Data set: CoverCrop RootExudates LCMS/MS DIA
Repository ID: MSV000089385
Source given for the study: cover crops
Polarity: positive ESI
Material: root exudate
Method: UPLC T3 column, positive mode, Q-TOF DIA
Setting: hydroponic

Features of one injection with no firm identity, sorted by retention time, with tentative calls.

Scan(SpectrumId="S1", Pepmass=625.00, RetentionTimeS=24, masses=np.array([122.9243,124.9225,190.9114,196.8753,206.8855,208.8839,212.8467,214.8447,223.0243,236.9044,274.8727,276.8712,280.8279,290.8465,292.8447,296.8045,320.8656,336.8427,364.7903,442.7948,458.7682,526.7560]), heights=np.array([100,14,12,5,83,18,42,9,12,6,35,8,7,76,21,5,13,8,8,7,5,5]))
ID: Likely inorganic or metal-containing ion.

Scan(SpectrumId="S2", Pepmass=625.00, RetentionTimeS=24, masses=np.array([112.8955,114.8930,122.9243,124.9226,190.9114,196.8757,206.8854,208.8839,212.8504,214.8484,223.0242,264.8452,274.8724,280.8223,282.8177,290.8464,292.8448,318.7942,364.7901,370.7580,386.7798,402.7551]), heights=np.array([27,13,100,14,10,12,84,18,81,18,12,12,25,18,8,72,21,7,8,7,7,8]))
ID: Likely inorganic or metal-containing ion.

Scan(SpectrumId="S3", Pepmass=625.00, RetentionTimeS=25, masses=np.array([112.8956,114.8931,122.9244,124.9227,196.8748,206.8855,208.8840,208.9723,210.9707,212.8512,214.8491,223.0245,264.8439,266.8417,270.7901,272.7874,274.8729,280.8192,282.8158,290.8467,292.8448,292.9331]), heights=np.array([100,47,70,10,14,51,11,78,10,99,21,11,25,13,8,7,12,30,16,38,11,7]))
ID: Likely inorganic or metal-containing ion.

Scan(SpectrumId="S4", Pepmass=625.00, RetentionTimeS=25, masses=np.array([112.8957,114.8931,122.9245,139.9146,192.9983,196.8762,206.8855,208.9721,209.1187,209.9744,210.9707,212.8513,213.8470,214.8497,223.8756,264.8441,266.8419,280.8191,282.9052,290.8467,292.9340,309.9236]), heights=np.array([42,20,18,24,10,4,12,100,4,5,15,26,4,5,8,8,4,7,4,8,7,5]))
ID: Likely inorganic or metal-containing ion.

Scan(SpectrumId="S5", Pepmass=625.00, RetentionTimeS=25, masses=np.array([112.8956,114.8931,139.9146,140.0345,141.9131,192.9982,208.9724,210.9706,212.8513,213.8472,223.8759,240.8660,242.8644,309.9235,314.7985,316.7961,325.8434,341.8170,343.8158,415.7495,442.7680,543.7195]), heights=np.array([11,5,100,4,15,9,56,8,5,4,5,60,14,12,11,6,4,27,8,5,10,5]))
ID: Likely inorganic or metal-containing ion.

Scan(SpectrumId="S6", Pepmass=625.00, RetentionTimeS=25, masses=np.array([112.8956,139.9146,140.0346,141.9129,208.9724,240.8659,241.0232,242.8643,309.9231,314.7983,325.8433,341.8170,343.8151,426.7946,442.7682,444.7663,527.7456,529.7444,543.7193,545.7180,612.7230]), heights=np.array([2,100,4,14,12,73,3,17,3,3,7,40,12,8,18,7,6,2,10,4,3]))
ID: Likely inorganic or metal-containing ion.

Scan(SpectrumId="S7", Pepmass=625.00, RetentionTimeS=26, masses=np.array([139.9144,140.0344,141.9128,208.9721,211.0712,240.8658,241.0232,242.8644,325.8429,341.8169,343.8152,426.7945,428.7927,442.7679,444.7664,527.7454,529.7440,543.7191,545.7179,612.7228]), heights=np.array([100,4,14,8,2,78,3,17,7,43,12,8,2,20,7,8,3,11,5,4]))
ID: Likely inorganic or metal-containing ion.

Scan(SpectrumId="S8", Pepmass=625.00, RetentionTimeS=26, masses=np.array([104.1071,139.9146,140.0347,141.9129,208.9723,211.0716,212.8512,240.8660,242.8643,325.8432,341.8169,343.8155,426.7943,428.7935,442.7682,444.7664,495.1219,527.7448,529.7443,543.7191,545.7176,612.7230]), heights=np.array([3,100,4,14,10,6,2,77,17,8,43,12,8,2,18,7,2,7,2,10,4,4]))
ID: Likely inorganic or metal-containing ion.

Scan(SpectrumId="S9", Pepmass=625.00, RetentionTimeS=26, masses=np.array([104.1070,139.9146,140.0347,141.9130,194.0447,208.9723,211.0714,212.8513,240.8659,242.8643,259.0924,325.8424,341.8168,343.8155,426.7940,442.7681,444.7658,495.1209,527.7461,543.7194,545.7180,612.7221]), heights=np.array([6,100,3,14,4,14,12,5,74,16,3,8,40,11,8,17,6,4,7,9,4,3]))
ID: Likely inorganic or metal-containing ion.

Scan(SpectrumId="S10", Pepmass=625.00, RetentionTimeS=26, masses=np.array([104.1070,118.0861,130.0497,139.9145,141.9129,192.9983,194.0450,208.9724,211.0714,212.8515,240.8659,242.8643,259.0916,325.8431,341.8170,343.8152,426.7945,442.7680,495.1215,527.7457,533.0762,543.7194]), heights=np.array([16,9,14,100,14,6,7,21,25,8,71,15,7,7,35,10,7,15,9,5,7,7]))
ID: Likely inorganic or metal-containing ion.

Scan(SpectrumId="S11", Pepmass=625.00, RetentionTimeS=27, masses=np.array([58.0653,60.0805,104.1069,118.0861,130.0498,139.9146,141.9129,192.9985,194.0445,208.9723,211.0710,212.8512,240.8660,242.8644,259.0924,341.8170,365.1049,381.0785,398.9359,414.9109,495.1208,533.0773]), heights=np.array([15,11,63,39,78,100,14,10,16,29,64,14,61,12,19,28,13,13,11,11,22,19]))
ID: Likely inorganic or metal-containing ion. This scan alone may not settle the call.

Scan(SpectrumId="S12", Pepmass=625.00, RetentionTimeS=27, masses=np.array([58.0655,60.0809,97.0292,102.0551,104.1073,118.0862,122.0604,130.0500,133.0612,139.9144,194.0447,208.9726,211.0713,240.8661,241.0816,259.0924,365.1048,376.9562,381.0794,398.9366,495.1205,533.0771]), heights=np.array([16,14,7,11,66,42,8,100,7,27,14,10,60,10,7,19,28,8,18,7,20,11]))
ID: Likely inorganic or metal-containing ion. This scan alone may not settle the call.

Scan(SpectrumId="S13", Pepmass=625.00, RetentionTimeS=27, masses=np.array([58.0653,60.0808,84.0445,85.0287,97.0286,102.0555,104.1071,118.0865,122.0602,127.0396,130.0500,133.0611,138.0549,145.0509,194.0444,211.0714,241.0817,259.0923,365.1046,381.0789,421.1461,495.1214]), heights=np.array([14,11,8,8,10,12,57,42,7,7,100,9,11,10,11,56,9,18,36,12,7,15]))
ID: Likely inorganic or metal-containing ion. This scan alone may not settle the call.

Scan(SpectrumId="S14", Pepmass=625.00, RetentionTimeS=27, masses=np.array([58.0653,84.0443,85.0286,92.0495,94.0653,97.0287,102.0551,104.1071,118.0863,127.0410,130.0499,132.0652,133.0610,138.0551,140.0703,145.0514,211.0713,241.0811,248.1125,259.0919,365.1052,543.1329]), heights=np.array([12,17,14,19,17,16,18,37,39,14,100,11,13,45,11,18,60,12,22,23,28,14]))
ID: Likely inorganic or metal-containing ion. This scan alone may not settle the call.

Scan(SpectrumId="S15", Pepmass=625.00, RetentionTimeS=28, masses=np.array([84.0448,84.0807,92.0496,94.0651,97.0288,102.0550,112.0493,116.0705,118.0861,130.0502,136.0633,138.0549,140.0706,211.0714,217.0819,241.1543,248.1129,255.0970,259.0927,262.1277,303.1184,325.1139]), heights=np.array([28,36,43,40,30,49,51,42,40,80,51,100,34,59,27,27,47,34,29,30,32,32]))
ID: Likely inorganic or metal-containing ion. This scan alone may not settle the call.

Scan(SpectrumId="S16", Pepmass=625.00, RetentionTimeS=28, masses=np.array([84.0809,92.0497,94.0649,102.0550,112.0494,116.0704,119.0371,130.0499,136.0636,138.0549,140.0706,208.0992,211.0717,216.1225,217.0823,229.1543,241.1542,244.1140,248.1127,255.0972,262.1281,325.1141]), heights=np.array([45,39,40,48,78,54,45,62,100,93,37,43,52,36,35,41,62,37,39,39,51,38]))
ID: Likely inorganic or metal-containing ion. This scan alone may not settle the call.

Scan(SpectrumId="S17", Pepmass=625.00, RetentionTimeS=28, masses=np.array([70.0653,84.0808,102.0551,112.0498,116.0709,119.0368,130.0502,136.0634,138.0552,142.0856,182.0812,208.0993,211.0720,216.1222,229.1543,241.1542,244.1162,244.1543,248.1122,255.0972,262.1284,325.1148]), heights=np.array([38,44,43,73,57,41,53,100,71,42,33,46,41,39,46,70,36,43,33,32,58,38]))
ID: Likely inorganic or metal-containing ion. This scan alone may not settle the call.

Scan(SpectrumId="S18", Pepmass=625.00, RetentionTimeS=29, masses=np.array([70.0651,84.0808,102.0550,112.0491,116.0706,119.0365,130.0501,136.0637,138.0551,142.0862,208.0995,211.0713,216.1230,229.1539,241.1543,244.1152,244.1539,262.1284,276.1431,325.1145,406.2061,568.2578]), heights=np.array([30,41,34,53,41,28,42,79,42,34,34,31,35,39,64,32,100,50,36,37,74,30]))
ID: Likely inorganic or metal-containing ion. This scan alone may not settle the call.

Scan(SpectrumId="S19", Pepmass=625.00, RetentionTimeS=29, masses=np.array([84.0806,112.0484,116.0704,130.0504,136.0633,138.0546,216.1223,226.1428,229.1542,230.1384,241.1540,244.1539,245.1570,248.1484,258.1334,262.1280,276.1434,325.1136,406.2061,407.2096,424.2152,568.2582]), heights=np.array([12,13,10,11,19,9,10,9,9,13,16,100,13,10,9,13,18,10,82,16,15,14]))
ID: Likely inorganic or metal-containing ion. This scan alone may not settle the call.

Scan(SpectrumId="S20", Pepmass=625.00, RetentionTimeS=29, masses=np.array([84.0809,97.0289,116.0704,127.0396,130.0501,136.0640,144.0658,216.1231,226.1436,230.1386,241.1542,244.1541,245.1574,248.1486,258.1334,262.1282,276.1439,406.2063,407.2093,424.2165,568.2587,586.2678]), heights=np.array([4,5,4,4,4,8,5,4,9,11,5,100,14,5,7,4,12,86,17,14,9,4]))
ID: Likely inorganic or metal-containing ion. This scan alone may not settle the call.

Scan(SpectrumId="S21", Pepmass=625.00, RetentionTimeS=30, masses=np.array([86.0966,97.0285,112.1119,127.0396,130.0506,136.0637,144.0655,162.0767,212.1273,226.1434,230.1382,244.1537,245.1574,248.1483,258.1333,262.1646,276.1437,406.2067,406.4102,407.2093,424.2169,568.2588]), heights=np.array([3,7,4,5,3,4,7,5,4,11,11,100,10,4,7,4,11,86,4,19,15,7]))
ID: Likely inorganic or metal-containing ion. This scan alone may not settle the call.

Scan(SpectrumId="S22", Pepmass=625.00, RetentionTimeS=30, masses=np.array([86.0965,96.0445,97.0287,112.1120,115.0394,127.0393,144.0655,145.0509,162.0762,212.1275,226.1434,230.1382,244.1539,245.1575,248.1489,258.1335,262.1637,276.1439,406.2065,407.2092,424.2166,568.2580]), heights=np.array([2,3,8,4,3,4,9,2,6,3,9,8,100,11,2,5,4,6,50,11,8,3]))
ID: Likely inorganic or metal-containing ion. This scan alone may not settle the call.
